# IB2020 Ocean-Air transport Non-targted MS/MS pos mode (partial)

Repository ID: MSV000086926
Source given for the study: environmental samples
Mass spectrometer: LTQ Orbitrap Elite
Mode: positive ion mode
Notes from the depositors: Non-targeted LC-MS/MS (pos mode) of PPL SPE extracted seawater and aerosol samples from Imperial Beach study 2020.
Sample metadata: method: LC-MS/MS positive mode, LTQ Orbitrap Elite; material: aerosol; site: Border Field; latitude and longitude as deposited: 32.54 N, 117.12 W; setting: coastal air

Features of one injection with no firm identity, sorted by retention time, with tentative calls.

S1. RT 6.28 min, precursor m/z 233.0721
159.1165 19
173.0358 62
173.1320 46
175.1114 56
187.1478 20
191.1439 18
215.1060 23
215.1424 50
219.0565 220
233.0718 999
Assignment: Ion formula probably C13H14O2P+. A better scan would help confirm this.

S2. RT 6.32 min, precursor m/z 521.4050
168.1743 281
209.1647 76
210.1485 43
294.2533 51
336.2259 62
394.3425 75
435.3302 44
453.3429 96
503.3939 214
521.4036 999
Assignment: C29H53N4O4+; most likely C29H52N4O4 as [M+H]+. No structure assigned.
Assigned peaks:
- m/z 168.1743 C11H22N+
- m/z 209.1647 C12H21N2O+
- m/z 210.1485 C12H20NO2+
- m/z 294.2533 C17H32N3O+
- m/z 336.2259 C18H30N3O3+ (C11H23NO lost)
- m/z 394.3425 C23H44N3O2+ (C6H9NO2 lost)
- m/z 435.3302 C24H43N4O3+ (C5H10O lost)
- m/z 453.3429 C24H45N4O4+ (C5H8 lost)
- m/z 503.3939 C29H51N4O3+ (H2O lost)
- m/z 521.4036 precursor

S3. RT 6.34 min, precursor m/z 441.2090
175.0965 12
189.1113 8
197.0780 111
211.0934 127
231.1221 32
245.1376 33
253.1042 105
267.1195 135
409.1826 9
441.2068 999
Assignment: Ion formula probably C20H34NaO9+.
Assigned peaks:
- m/z 175.0965 C8H15O4+
- m/z 189.1113 C9H17O4+
- m/z 197.0780 C8H14NaO4+
- m/z 211.0934 C9H16NaO4+
- m/z 231.1221 C11H19O5+
- m/z 245.1376 C12H21O5+ (C8H13NaO4 lost)
- m/z 253.1042 C11H18NaO5+ (C9H16O4 lost)
- m/z 267.1195 C12H20NaO5+ (C8H14O4 lost)
- m/z 409.1826 C19H30NaO8+ (CH4O lost)
- m/z 441.2068 precursor

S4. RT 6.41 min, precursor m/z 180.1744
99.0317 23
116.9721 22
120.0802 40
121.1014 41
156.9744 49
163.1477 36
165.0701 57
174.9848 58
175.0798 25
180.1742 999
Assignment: Ion formula probably C12H22N+.

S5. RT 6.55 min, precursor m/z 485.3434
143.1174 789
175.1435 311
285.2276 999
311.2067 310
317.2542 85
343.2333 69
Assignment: Low-mass fragments fit 143.1174 C7H15N2O+. Candidate ion formulas, none certain: C23H45N6O5+ (score 0.13, explains 100%). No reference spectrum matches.

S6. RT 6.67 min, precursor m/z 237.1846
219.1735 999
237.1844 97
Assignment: [M+H]+ of C15H24O2; best candidate, uncertain: CC1=CC2C(CC1=O)C(C)CC(O)C2C(C)C.
Assigned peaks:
- m/z 219.1735 C15H23O+ (H2O lost)
- m/z 237.1844 precursor
Structure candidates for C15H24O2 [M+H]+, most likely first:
- CC1=CC2C(CC1=O)C(C)CC(O)C2C(C)C: 54%
- CC1CCCC2=CC(=O)C(C(C)(C)O)CC21C: 3%
- 10alpha-hydroxyamorph-4-en-3-one, CC1=CC2C(C(C)C)CCC(C)(O)C2CC1=O: 3%
- other: 40%

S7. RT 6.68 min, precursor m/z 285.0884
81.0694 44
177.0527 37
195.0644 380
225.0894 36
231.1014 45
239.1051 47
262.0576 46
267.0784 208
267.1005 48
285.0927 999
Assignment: Mass differences fit H2O to 267.0784. Candidate ion formulas, none certain: C13H18O5P+ (score 0.73, explains 48%); C14H18ClO4+ (score 0.22, explains 53%). If right, neutral C13H17O5P, [M+H]+. Assuming C13H18O5P+: fragment formulas: 267.0784 C13H16O4P+, 81.0694 C6H9+. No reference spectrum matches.

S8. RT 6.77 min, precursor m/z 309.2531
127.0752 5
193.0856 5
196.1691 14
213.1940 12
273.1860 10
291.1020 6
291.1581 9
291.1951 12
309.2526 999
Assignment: Ion formula probably C18H33N2O2+.

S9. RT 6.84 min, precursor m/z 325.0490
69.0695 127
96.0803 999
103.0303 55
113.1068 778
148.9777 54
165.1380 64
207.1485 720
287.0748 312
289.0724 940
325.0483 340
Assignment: Mass differences fit HCl to 289.0724. Low-mass fragments fit 113.1068 C6H13N2+, 96.0803 C6H10N+, 69.0695 C5H9+. Candidate ion formulas, none certain: C15H15Cl2N2O2+ (score 0.37, explains 67%). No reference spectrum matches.

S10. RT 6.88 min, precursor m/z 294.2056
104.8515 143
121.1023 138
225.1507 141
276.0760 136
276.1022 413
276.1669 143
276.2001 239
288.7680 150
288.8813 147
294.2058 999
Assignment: Ion formula probably C17H28NO3+.

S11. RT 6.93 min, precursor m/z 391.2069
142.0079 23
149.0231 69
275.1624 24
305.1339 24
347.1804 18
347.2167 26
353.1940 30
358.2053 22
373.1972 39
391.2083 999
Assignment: Ion formula probably C20H32NaO6+. A better scan would help confirm this.
Assigned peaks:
- m/z 149.0231 C8H5O3+
- m/z 275.1624 C17H23O3+ (C3H9NaO3 lost)
- m/z 305.1339 C15H22NaO5+ (C5H10O lost)
- m/z 347.1804 C18H28NaO5+ (C2H4O lost)
- m/z 347.2167 C19H32NaO4+ (CO2 lost)
- m/z 353.1940 C19H29O6+ (CH3Na lost)
- m/z 373.1972 C20H30NaO5+ (H2O lost)
- m/z 391.2083 precursor

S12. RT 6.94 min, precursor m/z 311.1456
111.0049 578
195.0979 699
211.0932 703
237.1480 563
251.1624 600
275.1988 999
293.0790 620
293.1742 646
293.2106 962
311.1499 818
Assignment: Ion formula probably C14H24NaO6+.

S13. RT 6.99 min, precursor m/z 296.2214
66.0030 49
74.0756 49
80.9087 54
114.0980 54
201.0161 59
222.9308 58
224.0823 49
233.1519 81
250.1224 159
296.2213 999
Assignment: Ion formula probably C17H30NO3+.

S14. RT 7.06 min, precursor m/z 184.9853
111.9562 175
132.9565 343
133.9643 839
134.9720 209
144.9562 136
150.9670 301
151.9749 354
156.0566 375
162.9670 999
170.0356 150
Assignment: Likely inorganic or metal-containing ion.

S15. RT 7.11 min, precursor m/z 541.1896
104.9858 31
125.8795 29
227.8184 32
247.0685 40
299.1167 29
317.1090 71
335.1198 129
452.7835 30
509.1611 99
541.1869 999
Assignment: Mass differences fit CH4O to 509.1611. Formula: undetermined. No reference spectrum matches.
